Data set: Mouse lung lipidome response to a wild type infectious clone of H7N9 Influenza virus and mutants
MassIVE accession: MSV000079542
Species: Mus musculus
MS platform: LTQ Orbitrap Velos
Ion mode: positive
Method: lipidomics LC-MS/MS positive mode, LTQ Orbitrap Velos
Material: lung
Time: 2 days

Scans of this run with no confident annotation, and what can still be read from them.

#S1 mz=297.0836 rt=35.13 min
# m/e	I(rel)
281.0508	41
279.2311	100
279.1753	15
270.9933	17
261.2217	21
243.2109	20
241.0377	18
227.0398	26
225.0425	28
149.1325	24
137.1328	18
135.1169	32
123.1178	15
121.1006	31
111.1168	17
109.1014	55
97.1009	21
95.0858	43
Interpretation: By mass alone: 95.0858 C7H11+.

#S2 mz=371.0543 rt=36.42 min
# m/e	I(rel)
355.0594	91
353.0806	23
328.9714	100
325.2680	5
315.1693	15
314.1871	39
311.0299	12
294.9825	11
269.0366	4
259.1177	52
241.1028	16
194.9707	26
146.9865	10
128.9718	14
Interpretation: Likely metal adduct ion. This scan alone may not settle the call. Confidence 0.73.

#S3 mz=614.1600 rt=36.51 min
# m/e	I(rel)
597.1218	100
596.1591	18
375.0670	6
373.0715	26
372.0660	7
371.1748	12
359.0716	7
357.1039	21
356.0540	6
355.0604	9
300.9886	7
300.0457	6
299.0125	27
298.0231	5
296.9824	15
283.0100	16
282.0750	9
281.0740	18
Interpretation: Ranked ion formulas (unconfirmed): C28H28N3O13+ (score 0.09, explains 88%).

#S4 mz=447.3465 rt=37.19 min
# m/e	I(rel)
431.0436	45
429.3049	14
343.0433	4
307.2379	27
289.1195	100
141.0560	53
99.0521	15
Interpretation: Ion formula probably C28H47O4+. This scan alone may not settle the call. Much of the strong signal is not assigned to this ion.

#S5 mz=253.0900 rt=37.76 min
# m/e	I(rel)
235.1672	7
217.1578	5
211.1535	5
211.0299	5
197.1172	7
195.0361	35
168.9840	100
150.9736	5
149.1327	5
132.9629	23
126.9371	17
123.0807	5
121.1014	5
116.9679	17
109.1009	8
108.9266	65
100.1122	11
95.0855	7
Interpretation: By mass alone: 123.0807 C8H11O+, 121.1014 C9H13+, 109.1009 C8H13+, 95.0855 C7H11+.

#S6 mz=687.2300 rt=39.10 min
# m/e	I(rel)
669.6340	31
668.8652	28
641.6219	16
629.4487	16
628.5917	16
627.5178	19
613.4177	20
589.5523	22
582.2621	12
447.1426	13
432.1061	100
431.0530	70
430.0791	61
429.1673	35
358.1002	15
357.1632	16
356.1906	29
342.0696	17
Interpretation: Ranked ion formulas (unconfirmed): C38H36N2NaO9+ (score 0.10, explains 57%).

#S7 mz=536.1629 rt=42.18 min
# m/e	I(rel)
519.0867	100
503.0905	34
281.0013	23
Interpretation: Likely siloxane background ion. This scan alone may not settle the call. Confidence 0.93.

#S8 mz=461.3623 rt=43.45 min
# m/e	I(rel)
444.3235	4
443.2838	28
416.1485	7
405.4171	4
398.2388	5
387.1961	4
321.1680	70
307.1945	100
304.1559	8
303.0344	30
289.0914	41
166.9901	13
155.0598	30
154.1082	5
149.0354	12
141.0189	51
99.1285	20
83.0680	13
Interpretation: The ion is C29H49O4+. This scan alone may not settle the call. Much of the strong signal is not assigned to this ion.
